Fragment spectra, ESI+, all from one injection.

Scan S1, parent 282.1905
strong (>30%): 89.0595 [C4H9O2+ loss of C8H19NO4] 103.0387 [C4H7O3+ loss of C8H21NO3] 103.0750 [C5H11O2+ loss of C7H17NO4] 145.1219 [C8H17O2+ loss of C4H11NO4] 147.1011 [C7H15O3+ loss of C5H13NO3] 163.0961 [C7H15O4+ loss of C5H13NO2]
medium (5-30%): 87.0439 [C4H7O2+ loss of C8H21NO4] 201.1267 247.1321 265.1645 [C12H25O6+ loss of NH3]
ID: [M+NH4]+ of C12H24O6; best candidate, uncertain: 2-[2-[2-(2-butoxyethoxy)ethoxy]ethoxy]acetic acid, CCCCOCCOCCOCCOCC(=O)O. Likely class: Carboxylic acids and derivatives. Estimated probability 0.51. Elutes at 349 s.
Structure candidates for C12H24O6 [M+NH4]+, most likely first: 2-[2-[2-(2-butoxyethoxy)ethoxy]ethoxy]acetic acid, CCCCOCCOCCOCCOCC(=O)O: 51% | something else: 49%

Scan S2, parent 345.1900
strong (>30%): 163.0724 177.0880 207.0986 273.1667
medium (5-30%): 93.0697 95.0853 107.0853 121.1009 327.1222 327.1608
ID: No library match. Formula: undetermined. Low-mass fragments fit 107.0853 C8H11+, 95.0853 C7H11+, 93.0697 C7H9+. Elutes at 352 s.

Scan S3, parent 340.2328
strong (>30%): 117.0907 [C6H13O2+] 131.0700 [C6H11O3+]
medium (5-30%): 89.0596 [C4H9O2+] 103.0751 [C5H11O2+] 115.0751 [C6H11O2+] 175.1325 [C9H19O3+ loss of C6H15NO4] 189.1115 305.1364 323.1470 323.2047 [C15H31O7+ loss of NH3]
ID: Ion C15H34NO7+, likely [M+NH4]+ of C15H30O7; structure open. Estimated probability 0.87. Elutes at 324 s.

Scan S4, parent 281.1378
strong (>30%): 221.9909 263.1271 [C15H19O4+ loss of H2O] 281.1368 [C15H21O5+ (precursor)]
medium (5-30%): 175.1114 [C12H15O+ loss of C3H6O4] 203.1061 [C13H15O2+ loss of C2H6O3] 217.1221 [C14H17O2+ loss of CH2O2 + H2O] 235.1322 [C14H19O3+ loss of CH2O2] 245.1166 [C15H17O3+ loss of 2 H2O] 245.1529 263.1633
ID: Ion C15H21O5+, likely [M+H]+ of C15H20O5; structure open. Estimated probability 0.84. Elutes at 329 s.

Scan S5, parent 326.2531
strong (>30%): 117.0907 [C6H13O2+] 175.1325 [C9H19O3+ loss of C6H17NO3] 309.2260 [C15H33O6+ loss of NH3]
medium (5-30%): 115.0751 [C6H11O2+] 193.1430 [C9H21O4+ loss of C6H15NO2] 233.1742 [C12H25O4+ loss of C3H11NO2]
weak (<5%): 99.0802 [C6H11O+] 101.0959 135.1012 251.1845
ID: [M+NH4]+ of C15H32O6; a weak lead is PPG (5), CC(O)COC(C)COC(C)COC(C)COC(C)CO or something close to it. Likely class: Organooxygen compounds. Estimated probability 0.57. Elutes at 326 s.
Structure candidates for C15H32O6 [M+NH4]+, most likely first: PPG (5), CC(O)COC(C)COC(C)COC(C)COC(C)CO: 33% | OCCCOCCCOCCCOCCCOCCCO: 22% | CC(O)COCC(C)OCC(C)OCC(C)OCC(C)O (in silico): 6% | CC(O)COC(C)COCC(C)OCC(C)OCC(C)O: 4% | CC(O)COCC(C)OC(C)COCC(C)OC(C)CO: 3% | something else: 32%

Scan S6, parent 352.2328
strong (>30%): 102.0548 [C4H8NO2+] 117.0908 [C6H13O2+]
medium (5-30%): 175.1326 [C9H19O3+ loss of C7H15NO4] 271.1331 289.1434 299.1280 309.2261 [C15H33O6+ loss of HNCO] 317.1383 317.1745 335.1488
ID: Ion formula probably C16H34NO7+. This ion alone may not settle the call. Estimated probability 0.77. Elutes at 342 s.

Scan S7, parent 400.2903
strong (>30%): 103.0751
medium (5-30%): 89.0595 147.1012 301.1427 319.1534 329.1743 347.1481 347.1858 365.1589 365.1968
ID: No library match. Formula: undetermined. Low-mass fragments fit 147.1012 C7H15O3+, 103.0751 C5H11O2+, 89.0595 C4H9O2+. Elutes at 329 s.

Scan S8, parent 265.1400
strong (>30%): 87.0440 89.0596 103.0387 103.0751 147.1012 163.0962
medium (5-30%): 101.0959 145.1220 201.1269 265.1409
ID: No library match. Formula: undetermined. Low-mass fragments fit 163.0962 C7H15O4+, 147.1012 C7H15O3+, 145.1220 C8H17O2+, 103.0751 C5H11O2+, 103.0387 C4H7O3+, 101.0959 C6H13O+, 89.0596 C4H9O2+, 87.0440 C4H7O2+. Possible markers: 89.0596 (polyethylene glycol unit). Elutes at 349 s.

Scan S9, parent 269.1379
strong (>30%): 119.0853 [C9H11+ loss of C5H10O5] 145.1008 159.1165 191.1062 [C12H15O2+ loss of C2H6O3] 205.1219 [C13H17O2+ loss of CH2O2 + H2O] 223.1322 [C13H19O3+ loss of CH2O2] 233.1166 [C14H17O3+ loss of 2 H2O] 233.1531 251.1271 [C14H19O4+ loss of H2O] 251.1633
ID: Ion C14H21O5+, likely [M+H]+ of C14H20O5; structure open. Estimated probability 0.87. Elutes at 340 s.
Structure candidates for C14H20O5 [M+H]+, most likely first: CC1C(=O)OC2OC3(C)CCC4CCCC1C42OO3: 6% | CC1CCC2C(C)C(=O)OC3OC4(C)CC1C32OO4: 6% | CC1CCC2CC(=O)OC3OC4(C)CCC1C23OO4: 6% | CC1CCC2C(C)C(=O)OC3OC4CCC1C32OO4: 6% | Harzianoic acid A, CC(=O)C1CC(C(=O)O)C1(C)CCC=C(C)C(=O)O: 4% | something else: 72%

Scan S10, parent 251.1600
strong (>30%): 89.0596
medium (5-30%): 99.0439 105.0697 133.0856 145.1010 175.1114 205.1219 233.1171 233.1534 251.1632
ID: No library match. Formula: undetermined. Low-mass fragments fit 99.0439 C5H7O2+, 89.0596 C4H9O2+. Possible markers: 89.0596 (polyethylene glycol unit). Elutes at 338 s.

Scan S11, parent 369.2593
strong (>30%): 102.0547 [C4H8NO2+] 117.0907 [C6H13O2+] 175.1325 [C9H19O3+ loss of C7H18N2O4] 309.2260 [C15H33O6+ loss of CH4N2O]
medium (5-30%): 115.0751 [C6H11O2+] 233.1740 [C12H25O4+ loss of C4H12N2O3] 352.2319 [C16H34NO7+ loss of NH3]
weak (<5%): 99.0803 193.1429 [C9H21O4+ loss of C7H16N2O3] 333.1684
ID: Ion C16H37N2O7+, likely [M+NH4]+ of C16H33NO7; structure open. Estimated probability 0.82. Elutes at 342 s.

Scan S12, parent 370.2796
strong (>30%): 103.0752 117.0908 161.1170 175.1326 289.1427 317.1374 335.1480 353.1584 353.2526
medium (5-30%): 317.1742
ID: Ion C17H40NO7+, likely [M+NH4]+ of C17H36O7; structure open. Elutes at 331 s.

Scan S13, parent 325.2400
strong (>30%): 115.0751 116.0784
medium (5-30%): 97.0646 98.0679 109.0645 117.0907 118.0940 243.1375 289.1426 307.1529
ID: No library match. Formula: undetermined. Low-mass fragments fit 117.0907 C6H13O2+, 115.0751 C6H11O2+, 109.0645 C7H9O+, 97.0646 C6H9O+. Elutes at 328 s.

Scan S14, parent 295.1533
strong (>30%): 99.0439 [C5H7O2+ loss of C11H16O3] 107.0853 [C8H11+ loss of C8H12O5] 119.0853 [C9H11+ loss of C7H12O5] 135.0801 [C9H11O+ loss of C7H12O4] 153.0907 [C9H13O2+ loss of C7H10O3] 193.1218 [C12H17O2+ loss of C4H6O3] 211.1324 [C12H19O3+ loss of C4H4O2] 231.1374 [C15H19O2+ loss of CH2O2 + H2O] 277.1428 [C16H21O4+ loss of H2O] 295.1517 [C16H23O5+ (precursor)]
ID: Ion C16H23O5+, likely [M+H]+ of C16H22O5; structure open. A better scan would help confirm this. Estimated probability 0.78. Elutes at 339 s.
Structure candidates for C16H22O5 [M+H]+, most likely first: CC1=C(C=O)OC2OC3(C)CCC4C(C)CCC1C24OO3: 7% | CC1CCC2C(C)C(=O)OC3OC4(C)CCC1C32C(=O)O4: 3% | something else: 90%

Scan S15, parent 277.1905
strong (>30%): 193.0967 [C10H13N2O2+ loss of C6H12] 277.1901 [C16H25N2O2+ (precursor)]
medium (5-30%): 175.0862 [C10H11N2O+ loss of C6H14O] 176.0702 [C10H10NO2+ loss of C6H15N]
weak (<5%): 85.1011 [C6H13+ loss of C10H12N2O2] 94.0649 [C6H8N+ loss of C10H17NO2] 147.0911 [C9H11N2+ loss of C7H14O2] 148.0753 [C9H10NO+ loss of C7H15NO] 241.0851 259.0956
ID: Ion C16H25N2O2+, likely [M+H]+ of C16H24N2O2; structure open. Estimated probability 0.77. Elutes at 330 s.

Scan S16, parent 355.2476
strong (>30%): 109.0646 [C7H9O+] 119.0852 [C9H11+] 127.1114 [C8H15O+] 155.1063 [C9H15O2+] 215.1427 301.2145 [C20H29O2+ loss of 3 H2O]
medium (5-30%): 121.1009 131.0852 [C10H11+] 161.0957 [C11H13O+ loss of C9H22O4] 197.1319
ID: Ion C20H35O5+, likely [M+H]+ of C20H34O5; structure open. Estimated probability 0.82. Elutes at 336 s.

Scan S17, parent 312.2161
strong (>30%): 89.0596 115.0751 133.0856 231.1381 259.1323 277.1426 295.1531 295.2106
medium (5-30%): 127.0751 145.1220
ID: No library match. Formula: undetermined. Low-mass fragments fit 145.1220 C8H17O2+, 127.0751 C7H11O2+, 115.0751 C6H11O2+, 89.0596 C4H9O2+. Possible markers: 89.0596 (polyethylene glycol unit). Elutes at 356 s.

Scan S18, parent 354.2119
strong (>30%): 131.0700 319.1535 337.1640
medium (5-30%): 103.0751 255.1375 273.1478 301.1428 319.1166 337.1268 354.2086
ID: Ion C15H32NO8+, likely [M+NH4]+ of C15H28O8; structure open. Much of the strong signal is not assigned to this ion. Elutes at 334 s.

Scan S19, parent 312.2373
strong (>30%): 89.0595 [C4H9O2+] 133.0856 295.2104 [C14H31O6+ loss of NH3]
medium (5-30%): 101.0959 [C6H13O+] 145.1220 [C8H17O2+ loss of C6H17NO4] 177.1118 189.1480 239.1483 [C10H23O6+ loss of C4H11N] 277.1424
weak (<5%): 83.0855 [C6H11+]
ID: [M+NH4]+ of C14H30O6; best candidate, uncertain: 2-[2-[2-[2-(2-butoxyethoxy)ethoxy]ethoxy]ethoxy]ethanol, CCCCOCCOCCOCCOCCOCCO. Likely class: Organooxygen compounds. Estimated probability 0.63. Elutes at 352 s.
Structure candidates for C14H30O6 [M+NH4]+, most likely first: 2-[2-[2-[2-(2-butoxyethoxy)ethoxy]ethoxy]ethoxy]ethanol, CCCCOCCOCCOCCOCCOCCO: 63% | something else: 37%

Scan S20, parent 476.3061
strong (>30%): 87.0440 [C4H7O2+] 89.0596 [C4H9O2+] 99.0439 [C5H7O2+] 133.0856 143.0700 [C7H11O3+] 363.2008 [C17H31O8+ loss of C3H15NO3]
medium (5-30%): 101.0595 [C5H9O2+] 125.0595 [C7H9O2+] 275.1481 476.3096 [C20H46NO11+ (precursor)]
ID: Ion C20H46NO11+, likely [M+NH4]+ of C20H42O11; structure open. Estimated probability 0.81. Elutes at 333 s.
Structure candidates for C20H42O11 [M+NH4]+, most likely first: decaethylene glycol, OCCOCCOCCOCCOCCOCCOCCOCCOCCOCCO: 12% | something else: 88%

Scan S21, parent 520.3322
strong (>30%): 87.0440 [C4H7O2+] 89.0596 [C4H9O2+] 99.0439 [C5H7O2+] 133.0857 143.0701 [C7H11O3+]
medium (5-30%): 101.0596 [C5H9O2+] 103.0752 [C5H11O2+] 125.0595 [C7H9O2+] 407.2269 [C19H35O9+ loss of C3H15NO3] 520.3353 [C22H50NO12+ (precursor)]
ID: Ion C22H50NO12+, likely [M+NH4]+ of C22H46O12; structure open. Estimated probability 0.81. Elutes at 343 s.
Structure candidates for C22H46O12 [M+NH4]+, most likely first: undecaethylene glycol, OCCOCCOCCOCCOCCOCCOCCOCCOCCOCCOCCO: 10% | something else: 90%

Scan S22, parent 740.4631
strong (>30%): 87.0440 [C4H7O2+] 89.0596 [C4H9O2+] 113.0595 [C6H9O2+] 133.0856
medium (5-30%): 95.0487 [C6H7O+] 131.0702 [C6H11O3+] 177.1119 [C8H17O4+]
weak (<5%): 117.0906 157.0863 212.1746
ID: Ion formula probably C32H70NO17+. The call may need more than this one scan. Estimated probability 0.62. Elutes at 335 s.
Structure candidates for C32H66O17 [M+NH4]+, most likely first: HO-PEG16-OH, OCCOCCOCCOCCOCCOCCOCCOCCOCCOCCOCCOCCOCCOCCOCCOCCO: 32% | something else: 68%

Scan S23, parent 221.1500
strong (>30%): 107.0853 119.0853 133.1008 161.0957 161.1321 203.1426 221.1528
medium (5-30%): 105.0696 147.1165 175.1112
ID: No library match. Formula: undetermined. Low-mass fragments fit 147.1165 C11H15+. Elutes at 354 s.

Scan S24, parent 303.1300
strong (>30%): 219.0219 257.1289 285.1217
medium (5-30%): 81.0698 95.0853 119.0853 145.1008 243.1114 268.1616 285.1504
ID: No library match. Formula: undetermined. Low-mass fragments fit 119.0853 C9H11+, 95.0853 C7H11+, 81.0698 C6H9+. Elutes at 351 s.

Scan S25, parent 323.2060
strong (>30%): 131.0700 [C6H11O3+ loss of C9H20O4]
medium (5-30%): 95.0853 [C7H11+] 103.0752 [C5H11O2+] 117.0907 [C6H13O2+] 133.1009 259.1324 287.1270 287.1632 305.1377 305.1740
ID: Ion formula probably C15H31O7+. Estimated probability 0.59. Elutes at 344 s.

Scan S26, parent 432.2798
strong (>30%): 87.0440 [C4H7O2+] 99.0439 [C5H7O2+] 143.0700 [C7H11O3+] 319.1745 [C15H27O7+ loss of C3H15NO3]
medium (5-30%): 89.0596 [C4H9O2+] 101.0596 [C5H9O2+] 125.0595 [C7H9O2+] 133.0857 175.0962 [C8H15O4+] 432.2793 [C18H42NO10+ (precursor)]
ID: [M+NH4]+ of C18H38O10; a weak lead is Nonaethylene glycol, OCCOCCOCCOCCOCCOCCOCCOCCOCCO or something close to it. Estimated probability 0.55. Elutes at 323 s.
Structure candidates for C18H38O10 [M+NH4]+, most likely first: Nonaethylene glycol, OCCOCCOCCOCCOCCOCCOCCOCCOCCO: 25% | something else: 75%

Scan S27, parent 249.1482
strong (>30%): 133.1009 145.1009 171.1165 [C13H15+ loss of C2H6O3] 189.1270 [C13H17O+ loss of C2H4O2] 191.1062 [C12H15O2+ loss of C3H6O] 203.1078 203.1425 [C14H19O+ loss of CH2O2] 231.1010 231.1378 [C15H19O2+ loss of H2O] 249.1478 [C15H21O3+ (precursor)]
ID: Ion C15H21O3+, likely [M+H]+ of C15H20O3; structure open. Estimated probability 0.85. Elutes at 344 s.
Structure candidates for C15H20O3 [M+H]+, most likely first: parthenolide, C=C1C(=O)OC2C1CCC(C)=CCCC1(C)OC21: 44% | C=C1C(=O)OC2CC(C)C(CCC(C)=O)=CCC12: 8% | CC1=CCC2C1C1OC(=O)C(C)C1C1CC2(C)O1: 5% | Damsin, C=C1C(=O)OC2C1CCC(C)C1CCC(=O)C12C: 4% | C=C(C(=O)O)C1CC=C(C=CC(C)=O)C(C)CC1: 3% | something else: 36%

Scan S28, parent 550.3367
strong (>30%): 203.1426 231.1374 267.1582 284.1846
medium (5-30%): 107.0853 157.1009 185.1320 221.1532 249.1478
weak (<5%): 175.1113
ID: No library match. Tentative formulas, best first: C30H48NO8+, score 0.88. If C30H48NO8+: assigned ions: 284.1846 C15H26NO4+, 267.1582 C15H23O4+, 249.1478 C15H21O3+, 231.1374 C15H19O2+, 221.1532 C14H21O2+, 203.1426 C14H19O+, 185.1320 C14H17+, 175.1113 C12H15O+, 157.1009 C12H13+, 107.0853 C8H11+. Elutes at 356 s.

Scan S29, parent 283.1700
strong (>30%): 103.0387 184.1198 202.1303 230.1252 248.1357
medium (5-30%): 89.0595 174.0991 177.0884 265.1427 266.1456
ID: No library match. Formula: undetermined. Low-mass fragments fit 89.0595 C4H9O2+. Possible markers: 89.0595 (polyethylene glycol unit). Elutes at 350 s.

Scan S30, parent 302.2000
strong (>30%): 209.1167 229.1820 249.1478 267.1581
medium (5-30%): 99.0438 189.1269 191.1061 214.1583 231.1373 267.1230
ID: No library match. Formula: undetermined. Low-mass fragments fit 99.0438 C5H7O2+. Elutes at 322 s.

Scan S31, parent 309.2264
strong (>30%): 117.0908 [C6H13O2+ loss of C9H20O4]
medium (5-30%): 81.0699 [C6H9+] 93.0697 [C7H9+] 99.0802 [C6H11O+] 121.1009 127.1114 [C8H15O+ loss of C7H18O5] 175.1327 [C9H19O3+ loss of C6H14O3] 273.1479 291.1221 291.1585
ID: Ion C15H33O6+, likely [M+H]+ of C15H32O6; structure open. A better scan would help confirm this. Estimated probability 0.91. Elutes at 333 s.

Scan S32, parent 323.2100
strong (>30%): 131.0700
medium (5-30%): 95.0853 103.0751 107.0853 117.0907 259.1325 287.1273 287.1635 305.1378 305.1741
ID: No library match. Formula: undetermined. Low-mass fragments fit 131.0700 C6H11O3+, 117.0907 C6H13O2+, 107.0853 C8H11+, 103.0751 C5H11O2+, 95.0853 C7H11+. Elutes at 324 s.

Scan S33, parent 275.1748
strong (>30%): 174.0546 [C10H8NO2+ loss of C6H15N] 191.0810 [C10H11N2O2+ loss of C6H12] 275.1745 [C16H23N2O2+ (precursor)]
medium (5-30%): 94.0649 [C6H8N+ loss of C10H15NO2] 173.0706 [C10H9N2O+ loss of C6H14O]
weak (<5%): 85.1011 [C6H13+ loss of C10H10N2O2] 146.0596 [C9H8NO+ loss of C7H15NO] 222.1202 240.1304 257.1174
ID: Ion C16H23N2O2+, likely [M+H]+ of C16H22N2O2; structure open. Estimated probability 0.84. Elutes at 324 s.

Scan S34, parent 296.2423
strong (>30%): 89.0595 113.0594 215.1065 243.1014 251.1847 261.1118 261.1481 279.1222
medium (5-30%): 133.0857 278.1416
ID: Ion C14H34NO5+, likely [M+NH4]+ of C14H30O5; structure open. Elutes at 336 s.
